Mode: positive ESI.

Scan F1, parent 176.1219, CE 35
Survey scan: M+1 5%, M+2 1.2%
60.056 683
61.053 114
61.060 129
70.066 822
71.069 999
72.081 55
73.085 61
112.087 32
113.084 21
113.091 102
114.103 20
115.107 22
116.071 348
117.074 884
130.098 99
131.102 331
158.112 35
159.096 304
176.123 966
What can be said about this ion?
The ion is C6H15N4O2+. What was isolated is the M+1 isotope of that ion. Observed at 12.3 min.

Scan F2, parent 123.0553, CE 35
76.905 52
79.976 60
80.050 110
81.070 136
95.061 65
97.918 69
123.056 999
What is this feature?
The ion is C6H7N2O+. This scan alone may not settle the call. Observed at 12.4 min.

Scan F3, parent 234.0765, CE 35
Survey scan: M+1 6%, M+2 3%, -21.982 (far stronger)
91.054 25
112.074 158 C4H11NNaO+
144.993 999 C3H6NaO3S+ loss of C4H11NO
178.167 26
186.020 197
234.077 300 precursor
Best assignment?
[M+Na]+ of C7H17NO4S; best candidate, uncertain: C[N+](C)(CCO)CCCS(=O)(=O)[O-]. Class: Organic sulfonic acids and derivatives. Estimated probability 0.52. Observed at 12.4 min.
Chance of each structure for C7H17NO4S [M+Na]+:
- 0.52 C[N+](C)(CCO)CCCS(=O)(=O)[O-]
- 0.48 other

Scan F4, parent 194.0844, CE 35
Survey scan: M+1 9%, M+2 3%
59.050 43 C3H7O+
71.074 116
72.081 999 C4H10N+
123.011 303 C3H7O3S+ loss of C4H9N
135.044 81
147.081 110
148.112 83
164.038 100 C5H10NO3S+ loss of C2H6
194.085 850 precursor
Annotation?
Best ion formula, uncertain: C7H16NO3S+. Estimated probability 0.77. Observed at 12.4 min.

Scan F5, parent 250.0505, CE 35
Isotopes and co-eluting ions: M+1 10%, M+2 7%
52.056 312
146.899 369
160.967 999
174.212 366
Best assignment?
The ion is C7H17KNO4S+. Another ion of the same compound would help confirm this. Some main peaks are unassigned, so the spectrum may be mixed. Observed at 12.5 min.

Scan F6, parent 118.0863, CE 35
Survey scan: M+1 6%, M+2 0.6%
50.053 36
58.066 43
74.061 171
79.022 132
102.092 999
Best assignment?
The ion is C5H12NO2+. Observed at 12.7 min.

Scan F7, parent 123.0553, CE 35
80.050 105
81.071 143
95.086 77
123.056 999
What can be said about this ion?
The ion is C6H7N2O+. Observed at 12.7 min.

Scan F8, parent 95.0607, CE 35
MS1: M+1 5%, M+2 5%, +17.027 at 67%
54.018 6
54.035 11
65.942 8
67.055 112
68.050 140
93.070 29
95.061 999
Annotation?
Likely formula C5H6N2 ([M+H]+, ion C5H7N2+). Observed at 12.8 min.

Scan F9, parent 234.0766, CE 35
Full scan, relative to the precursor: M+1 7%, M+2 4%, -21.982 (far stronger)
105.033 20
112.074 188 C4H11NNaO+
144.993 999 C3H6NaO3S+ loss of C4H11NO
163.004 37
186.019 245
234.077 374 precursor
Best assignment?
[M+Na]+ of C7H17NO4S; best candidate, uncertain: C[N+](C)(CCO)CCCS(=O)(=O)[O-]. Class: Organic sulfonic acids and derivatives. Estimated probability 0.52. Observed at 12.8 min.
Chance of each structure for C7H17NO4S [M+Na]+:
- 0.52 C[N+](C)(CCO)CCCS(=O)(=O)[O-]
- 0.48 other

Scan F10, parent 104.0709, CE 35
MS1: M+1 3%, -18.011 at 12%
58.066 999 C3H8N+ loss of CH2O2
62.930 543
68.914 184
86.061 750 C4H8NO+ loss of H2O
104.071 991 precursor
Best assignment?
Best ion formula, uncertain: C4H10NO2+. Estimated probability 0.72. Observed at 12.9 min.

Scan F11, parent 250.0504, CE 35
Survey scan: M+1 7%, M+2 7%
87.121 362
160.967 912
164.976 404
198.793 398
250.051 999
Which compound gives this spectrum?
The ion is C7H17KNO4S+. Another ion of the same compound would help confirm this. Observed at 12.9 min.

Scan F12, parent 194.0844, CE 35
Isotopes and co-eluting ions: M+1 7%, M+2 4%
50.985 31
54.907 36
55.997 30
70.066 35
71.074 82
72.081 999 C4H10N+
91.055 37
97.129 33
105.888 35
123.011 333 C3H7O3S+ loss of C4H9N
135.045 49
141.022 44
142.022 41
147.081 194
148.112 99
164.037 80 C5H10NO3S+ loss of C2H6
194.085 885 precursor
What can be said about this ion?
Best ion formula, uncertain: C7H16NO3S+. Estimated probability 0.77. Observed at 13.0 min.

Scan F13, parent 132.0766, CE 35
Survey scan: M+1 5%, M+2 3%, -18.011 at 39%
90.055 999 C3H8NO2+ loss of CH2N2
91.055 298
98.940 276
132.077 752 precursor
What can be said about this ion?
Likely formula C4H9N3O2 ([M+H]+, ion C4H10N3O2+). Class: Carboxylic acids and derivatives. Estimated probability 0.72. Observed at 13.0 min.
Chance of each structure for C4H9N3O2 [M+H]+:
- 0.32 Creatine, CN(CC(=O)O)C(=N)N
- 0.05 2-carbamimidamidopropanoic acid, CC(NC(=N)N)C(=O)O
- 0.63 other

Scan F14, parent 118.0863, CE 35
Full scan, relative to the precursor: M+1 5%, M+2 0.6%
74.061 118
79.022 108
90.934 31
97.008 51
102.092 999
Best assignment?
The ion is C5H12NO2+. Observed at 13.1 min.

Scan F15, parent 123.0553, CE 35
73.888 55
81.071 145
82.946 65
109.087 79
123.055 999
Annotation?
The ion is C6H7N2O+. This scan alone may not settle the call. The spectrum may be mixed. Observed at 13.1 min.

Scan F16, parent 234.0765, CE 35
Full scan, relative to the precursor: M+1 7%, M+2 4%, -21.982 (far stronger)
112.074 196 C4H11NNaO+
144.993 999 C3H6NaO3S+ loss of C4H11NO
163.004 31
186.020 214
234.076 346 precursor
What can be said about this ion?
[M+Na]+ of C7H17NO4S; best candidate, uncertain: C[N+](C)(CCO)CCCS(=O)(=O)[O-]. Class: Organic sulfonic acids and derivatives. Estimated probability 0.53. Observed at 13.2 min.
Chance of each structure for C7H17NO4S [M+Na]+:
- 0.53 C[N+](C)(CCO)CCCS(=O)(=O)[O-]
- 0.47 other

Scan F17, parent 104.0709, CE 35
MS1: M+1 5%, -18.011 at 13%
57.034 191 C3H5O+ loss of CH5NO
58.066 953 C3H8N+ loss of CH2O2
60.068 162
60.082 237 C3H10N+ loss of CO2
62.930 234
86.061 842 C4H8NO+ loss of H2O
97.059 213
104.071 999 precursor
Identity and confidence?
Tentatively 3-aminoisobutanoic acid, CC(CN)C(=O)O or a related isomer (C4H9NO2, [M+H]+). Estimated probability 0.66. Observed at 13.3 min.
Chance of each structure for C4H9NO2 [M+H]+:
- 0.38 3-aminoisobutanoic acid, CC(CN)C(=O)O
- 0.62 other

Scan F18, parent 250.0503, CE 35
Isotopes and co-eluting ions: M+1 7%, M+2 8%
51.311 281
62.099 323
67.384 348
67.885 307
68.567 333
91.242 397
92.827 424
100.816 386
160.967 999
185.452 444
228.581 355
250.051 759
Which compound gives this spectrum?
The ion is C7H17KNO4S+. Another ion of the same compound would help confirm this. Some main peaks are unassigned, so the spectrum may be mixed. Observed at 13.3 min.

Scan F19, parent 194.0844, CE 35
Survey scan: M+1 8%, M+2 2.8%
71.074 101
72.081 999 C4H10N+
112.043 40
123.011 317 C3H7O3S+ loss of C4H9N
135.044 42
147.081 211
148.112 68
164.037 72 C5H10NO3S+ loss of C2H6
175.125 42
194.085 817 precursor
Best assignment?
Best ion formula, uncertain: C7H16NO3S+. Estimated probability 0.77. Observed at 13.4 min.

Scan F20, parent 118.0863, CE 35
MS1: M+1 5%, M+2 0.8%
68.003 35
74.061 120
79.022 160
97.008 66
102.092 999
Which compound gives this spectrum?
The ion is C5H12NO2+. Observed at 13.5 min.

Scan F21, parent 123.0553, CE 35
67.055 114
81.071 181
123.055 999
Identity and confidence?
The ion is C6H7N2O+. This scan alone may not settle the call. The spectrum may be mixed. Observed at 13.5 min.

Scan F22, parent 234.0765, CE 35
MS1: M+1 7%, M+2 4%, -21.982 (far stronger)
112.074 170 C4H11NNaO+
144.993 999 C3H6NaO3S+ loss of C4H11NO
163.003 35
186.020 193
193.094 21
234.077 295 precursor
What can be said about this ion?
[M+Na]+ of C7H17NO4S; best candidate, uncertain: C[N+](C)(CCO)CCCS(=O)(=O)[O-]. Class: Organic sulfonic acids and derivatives. Estimated probability 0.53. Observed at 13.6 min.
Chance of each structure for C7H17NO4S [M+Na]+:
- 0.53 C[N+](C)(CCO)CCCS(=O)(=O)[O-]
- 0.47 other

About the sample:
Source: Mus musculus
MS platform: Thermo Q Exactive Orbitrap
Method: HILIC, polarity switching, 13C-glucose tracing
Genotype: wild type
Material: placenta
Sample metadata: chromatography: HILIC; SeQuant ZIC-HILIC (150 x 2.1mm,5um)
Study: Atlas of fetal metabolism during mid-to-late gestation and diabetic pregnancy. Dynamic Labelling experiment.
